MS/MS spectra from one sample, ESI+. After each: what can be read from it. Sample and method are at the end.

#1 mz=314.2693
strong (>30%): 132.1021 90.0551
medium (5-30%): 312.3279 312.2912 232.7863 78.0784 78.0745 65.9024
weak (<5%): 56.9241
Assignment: Fragment formulas: 132.1021 C6H14NO2+, 90.0551 C3H8NO2+. [M+H]+ of C18H35NO3; a weak lead is 2-(pentadecanoylamino)propanoic acid, CCCCCCCCCCCCCCC(=O)NC(C)C(=O)O or something close to it. Class: Carboxylic acids and derivatives. Estimated probability 0.63. RT = 7.0 min.
Ranked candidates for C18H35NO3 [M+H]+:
- propan-2-yl 2-[dodecanoyl(methyl)amino]acetate, CCCCCCCCCCCC(=O)N(C)CC(=O)OC(C)C (0.12)
- 2-(pentadecanoylamino)propanoic acid, CCCCCCCCCCCCCCC(=O)NC(C)C(=O)O (0.10)
- other (0.78)

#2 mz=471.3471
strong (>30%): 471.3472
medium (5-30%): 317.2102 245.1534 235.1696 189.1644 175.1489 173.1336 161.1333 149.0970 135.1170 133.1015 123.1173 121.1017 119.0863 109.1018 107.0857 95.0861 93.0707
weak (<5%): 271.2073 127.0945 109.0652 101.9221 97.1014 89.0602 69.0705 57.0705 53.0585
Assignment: Assigned ions: 235.1696 C15H23O2+, 189.1644 C14H21+, 149.0970 C10H13O+, 95.0861 C7H11+. Likely enoxolone, CC1(C(=O)O)CCC2(C)CCC3(C)C(=CC(=O)C4C5(C)CCC(O)C(C)(C)C5CCC43C)C2C1 (C30H46O4, [M+H]+). Class: Prenol lipids. Estimated probability 0.75. RT = 5.6 min.
Ranked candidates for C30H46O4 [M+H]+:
- enoxolone, CC1(C(=O)O)CCC2(C)CCC3(C)C(=CC(=O)C4C5(C)CCC(O)C(C)(C)C5CCC43C)C2C1 (0.75)
- CC1(C(=O)O)CCC2(C)CCC3(C)C(C(=O)C=C4C5(C)CCC(O)C(C)(C)C5CCC43C)C2C1 (0.04)
- other (0.21)

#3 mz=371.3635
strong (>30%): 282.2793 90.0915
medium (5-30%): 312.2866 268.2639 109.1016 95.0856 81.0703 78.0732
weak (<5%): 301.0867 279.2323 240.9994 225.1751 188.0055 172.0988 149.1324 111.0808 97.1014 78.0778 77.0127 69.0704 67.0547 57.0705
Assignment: Fragment formulas: 282.2793 C18H36NO+, 268.2639 C17H34NO+, 109.1016 C8H13+, 90.0915 C4H12NO+. Likely formula C22H47N2O2 ([M]+, ion C22H47N2O2+). Estimated probability 0.77. RT = 5.3 min.
Ranked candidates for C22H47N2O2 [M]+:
- CCCCCCCCCCCCCCC(=O)NCCC[N+](C)(C)CCO (0.16)
- CCCCCCCCCCCCCCCC(=O)NCC[N+](C)(C)CCO (in silico) (0.03)
- other (0.81)

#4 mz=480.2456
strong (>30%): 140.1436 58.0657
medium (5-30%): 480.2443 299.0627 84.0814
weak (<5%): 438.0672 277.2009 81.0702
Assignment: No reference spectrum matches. No confident formula. Small ions: 140.1436 C9H18N+, 84.0814 C5H10N+. RT = 5.6 min

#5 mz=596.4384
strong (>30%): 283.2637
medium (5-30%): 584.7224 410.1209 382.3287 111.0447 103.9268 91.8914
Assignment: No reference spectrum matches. Tentative formulas, best first: C30H62NO10+ (47% of fragment height). Small ions: 111.0447 C6H7O2+. RT = 6.1 min

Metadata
Organism or sample type: Homo sapiens
Mass spectrometer: Q Exactive
Run details: material: skin swab
Title: Pharm vs Control Skin study
